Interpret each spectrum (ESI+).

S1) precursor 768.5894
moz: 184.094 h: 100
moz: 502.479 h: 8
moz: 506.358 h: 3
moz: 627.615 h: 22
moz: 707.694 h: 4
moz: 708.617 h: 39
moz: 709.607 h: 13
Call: Ion formula probably C44H83NO7P+. This scan alone may not settle the call. Elutes at 1216 s.

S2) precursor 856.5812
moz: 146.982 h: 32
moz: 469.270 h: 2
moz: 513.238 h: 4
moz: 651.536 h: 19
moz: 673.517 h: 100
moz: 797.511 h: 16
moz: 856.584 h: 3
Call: A weak lead: PC 40:6, C48H84NO8P, [M+Na]+. Elutes at 1217 s.
Peak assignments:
  146.982 C2H5NaO4P+
  513.238 C27H39NaO6P+
  651.536 C43H71O4+
  797.511 C45H75NaO8P+ (loss of C3H9N)
  856.584 C48H84NNaO8P+ (precursor)

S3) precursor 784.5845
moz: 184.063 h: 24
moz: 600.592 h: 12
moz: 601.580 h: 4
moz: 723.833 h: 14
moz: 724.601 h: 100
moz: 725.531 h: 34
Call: A weak lead: PC 36:3, C44H82NO8P, [M+H]+. This scan alone may not settle the call. Elutes at 1221 s.
Peak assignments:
  600.592 C37H78NO4+

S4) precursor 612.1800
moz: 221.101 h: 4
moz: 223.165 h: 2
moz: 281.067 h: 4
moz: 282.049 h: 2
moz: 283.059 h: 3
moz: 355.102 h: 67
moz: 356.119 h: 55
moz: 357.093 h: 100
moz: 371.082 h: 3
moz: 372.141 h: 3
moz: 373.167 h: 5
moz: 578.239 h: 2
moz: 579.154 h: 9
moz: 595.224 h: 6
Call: Reads as siloxane background ion. This scan alone may not settle the call. Elutes at 1231 s.

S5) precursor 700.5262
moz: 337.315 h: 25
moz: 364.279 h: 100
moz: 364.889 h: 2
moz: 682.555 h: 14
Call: Ion formula probably C39H75NO7P+. This scan alone may not settle the call. Elutes at 1233 s.

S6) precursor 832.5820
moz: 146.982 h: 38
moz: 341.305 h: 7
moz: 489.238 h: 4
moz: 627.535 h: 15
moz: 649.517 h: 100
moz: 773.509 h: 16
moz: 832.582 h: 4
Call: A weak lead: PC 38:4, C46H84NO8P, [M+Na]+. Elutes at 1243 s.
Peak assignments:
  146.982 C2H5NaO4P+
  341.305 C21H41O3+
  627.535 C41H71O4+
  773.509 C43H75NaO8P+ (loss of C3H9N)
  832.582 C46H84NNaO8P+ (precursor)

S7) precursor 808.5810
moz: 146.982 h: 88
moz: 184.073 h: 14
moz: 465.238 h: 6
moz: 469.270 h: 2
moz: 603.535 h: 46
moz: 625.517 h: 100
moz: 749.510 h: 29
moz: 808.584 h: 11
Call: C44H84NNaO8P+; most likely C44H84NO8P as [M+Na]+. No structure assigned. Likely class: Glycerophospholipids. Elutes at 1265 s.
Peak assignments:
  146.982 C2H5NaO4P+
  465.238 C23H39NaO6P+
  603.535 C39H71O4+
  749.510 C41H75NaO8P+ (loss of C3H9N)
  808.584 C44H84NNaO8P+ (precursor)

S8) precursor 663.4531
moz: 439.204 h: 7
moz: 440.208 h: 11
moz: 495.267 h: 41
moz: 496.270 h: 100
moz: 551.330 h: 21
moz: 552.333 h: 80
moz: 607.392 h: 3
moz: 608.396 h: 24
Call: Likely Tris(2,4-di-tert-butylphenyl)phosphate, CC(C)(C)c1ccc(OP(=O)(Oc2ccc(C(C)(C)C)cc2C(C)(C)C)Oc2ccc(C(C)(C)C)cc2C(C)(C)C)c(C(C)(C)C)c1 (C42H63O4P, [M+H]+). Elutes at 1269 s.

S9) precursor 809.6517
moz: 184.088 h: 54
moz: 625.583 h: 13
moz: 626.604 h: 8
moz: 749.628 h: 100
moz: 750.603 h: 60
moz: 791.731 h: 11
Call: Ion formula probably C47H90N2O6P+. This scan alone may not settle the call. Elutes at 1274 s.
Peak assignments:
  750.603 C44H83N2O5P+•

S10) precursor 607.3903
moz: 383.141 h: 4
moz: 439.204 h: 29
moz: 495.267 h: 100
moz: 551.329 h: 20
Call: C38H56O4P+; most likely C38H55O4P as [M+H]+. No structure assigned. Likely class: Organic phosphoric acids and derivatives. Elutes at 1274 s.
Peak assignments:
  439.204 C26H32O4P+
  495.267 C30H40O4P+
  551.329 C34H48O4P+ (loss of C4H8)
Structure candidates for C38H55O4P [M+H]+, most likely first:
  CC(C)(C)c1ccc(OP(=O)(Oc2ccc(C(C)(C)C)cc2C(C)(C)C)Oc2ccc(C(C)(C)C)cc2C(C)(C)C)cc1 (in silico), p=16%
  (2-tert-butylphenyl) bis(2,4-ditert-butylphenyl) phosphate, CC(C)(C)c1ccc(OP(=O)(Oc2ccccc2C(C)(C)C)Oc2ccc(C(C)(C)C)cc2C(C)(C)C)c(C(C)(C)C)c1, p=4%
  other, p=80%

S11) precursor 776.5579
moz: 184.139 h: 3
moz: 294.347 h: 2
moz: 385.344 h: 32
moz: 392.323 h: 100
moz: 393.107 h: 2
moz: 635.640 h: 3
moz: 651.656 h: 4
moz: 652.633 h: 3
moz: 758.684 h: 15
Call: Ion formula probably C45H79NO7P+. This scan alone may not settle the call. Elutes at 1291 s.

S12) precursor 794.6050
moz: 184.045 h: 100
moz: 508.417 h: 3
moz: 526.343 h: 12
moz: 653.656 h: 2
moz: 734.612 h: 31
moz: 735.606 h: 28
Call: Composition C46H85NO7P+; not identified further. This scan alone may not settle the call. Elutes at 1297 s.

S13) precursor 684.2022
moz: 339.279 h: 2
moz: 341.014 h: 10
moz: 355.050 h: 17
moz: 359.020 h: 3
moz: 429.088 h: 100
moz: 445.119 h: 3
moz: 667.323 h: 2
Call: Reads as siloxane background ion. This scan alone may not settle the call. Elutes at 1313 s.

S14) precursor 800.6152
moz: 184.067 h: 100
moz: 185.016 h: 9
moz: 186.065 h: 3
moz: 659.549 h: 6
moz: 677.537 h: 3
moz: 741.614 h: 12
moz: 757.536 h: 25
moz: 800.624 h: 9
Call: Ion formula probably C45H87NO8P+. This scan alone may not settle the call. Much of the strong signal is not assigned to this ion. Elutes at 1313 s.

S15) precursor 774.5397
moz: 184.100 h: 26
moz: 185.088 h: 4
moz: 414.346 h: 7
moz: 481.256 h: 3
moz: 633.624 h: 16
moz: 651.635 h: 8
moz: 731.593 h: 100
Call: Composition C43H78NNaO7P+; not identified further. This ion alone may not settle the call. Much of the strong signal is not assigned to this ion. Elutes at 1315 s.

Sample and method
Acquired on: LTQ Velos ETD
Preparation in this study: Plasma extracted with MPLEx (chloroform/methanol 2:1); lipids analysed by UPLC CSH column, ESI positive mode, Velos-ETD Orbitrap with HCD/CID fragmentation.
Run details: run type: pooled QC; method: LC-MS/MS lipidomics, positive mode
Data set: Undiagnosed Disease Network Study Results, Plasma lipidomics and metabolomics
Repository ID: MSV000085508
